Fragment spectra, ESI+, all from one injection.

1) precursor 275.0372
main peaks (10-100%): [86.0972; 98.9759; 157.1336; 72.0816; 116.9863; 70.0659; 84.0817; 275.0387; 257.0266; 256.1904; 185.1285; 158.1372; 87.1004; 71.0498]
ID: Losses from the precursor: H2O to 257.0266. No formula scored well. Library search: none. Collision energy 27.5.

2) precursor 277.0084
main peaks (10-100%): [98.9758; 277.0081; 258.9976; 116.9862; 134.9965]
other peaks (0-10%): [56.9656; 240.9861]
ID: Likely calcium adduct ion: CaC4H13O11+. Estimated probability 0.66. Collision energy 27.5.

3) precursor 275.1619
main peaks (10-100%): [275.1621 [precursor]; 105.0703 [C8H9+]; 81.0706 [C6H9+]; 91.0548 [C7H7+]; 119.0859 [C9H11+]; 95.0860 [C7H11+]; 93.0705 [C7H9+]; 107.0859 [C8H11+]; 79.0550 [C6H7+]; 133.1014 [C10H13+]; 67.0550 [C5H7+]]
other peaks (0-10%): [121.1015 [C9H13+]; 109.1016 [C8H13+]; 69.0707 [C5H9+]]
ID: Ion formula probably C15H24NaO3+. This spectrum alone may not be enough to confirm it. Estimated probability 0.52. Collision energy 27.5.

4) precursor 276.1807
main peaks (10-100%): [276.1818 [precursor]; 258.1700 [C13H24NO4+]; 58.0659 [C3H8N+]; 81.0706 [C6H9+]; 95.0859 [C7H11+]; 170.1540 [C10H20NO+]; 84.0813 [C5H10N+]; 240.1591 [C13H22NO3+]; 98.9759; 86.0971 [C5H12N+]; 70.0660 [C4H8N+]; 56.0503 [C3H6N+]; 110.0970 [C7H12N+]]
other peaks (0-10%): [132.1022 [C6H14NO2+]]
ID: Likely formula C13H25NO5 ([M+H]+, ion C13H26NO5+). Estimated probability 0.84. Collision energy 27.5.

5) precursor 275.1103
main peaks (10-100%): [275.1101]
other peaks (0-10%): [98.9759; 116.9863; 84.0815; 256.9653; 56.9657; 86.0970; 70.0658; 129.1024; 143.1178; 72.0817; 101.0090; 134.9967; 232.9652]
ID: Small ions: 143.1178 C7H15N2O+, 129.1024 C6H13N2O+, 86.0970 C5H12N+. No formula scored well. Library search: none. Collision energy 27.5.

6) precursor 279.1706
main peaks (10-100%): [86.0971 [C5H12N+]; 120.0810 [C8H10N+]]
other peaks (0-10%): [166.0864 [C9H12NO2+]; 279.1703 [precursor]; 149.0235 [C8H5O3+]]
ID: [M+H]+ of C15H22N2O3; a weak lead is H-Leu-Phe-OH, CC(C)CC(N)C(=O)NC(Cc1ccccc1)C(=O)O or something close to it. Class: Carboxylic acids and derivatives. Estimated probability 0.53. Collision energy 27.5.
Ranked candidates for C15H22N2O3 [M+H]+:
  0.53 H-Leu-Phe-OH, CC(C)CC(N)C(=O)NC(Cc1ccccc1)C(=O)O
  0.06 H-Ile-Phe, CCC(C)C(N)C(=O)NC(Cc1ccccc1)C(=O)O
  0.41 something else

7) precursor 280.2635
main peaks (10-100%): [262.2529 [C18H32N+]; 280.2631 [precursor]; 67.0551 [C5H7+]; 81.0706 [C6H9+]; 95.0861 [C7H11+]; 70.0659 [C4H8N+]; 149.0233; 150.0269; 79.0550 [C6H7+]; 93.0705 [C7H9+]; 55.0551 [C4H7+]; 109.1014 [C8H13+]; 91.0546 [C7H7+]; 69.0706 [C5H9+]]
ID: Likely formula C18H33NO ([M+H]+, ion C18H34NO+). Estimated probability 0.82. Collision energy 27.5.

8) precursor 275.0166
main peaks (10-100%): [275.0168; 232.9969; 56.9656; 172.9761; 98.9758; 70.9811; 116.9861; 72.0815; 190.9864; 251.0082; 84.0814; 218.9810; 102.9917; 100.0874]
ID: Likely calcium adduct ion: CaC4H13NO10+. Estimated probability 0.59. Collision energy 27.5.

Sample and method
Source given for the study: Pinellia ternata
Acquired on: Q Exactive
Data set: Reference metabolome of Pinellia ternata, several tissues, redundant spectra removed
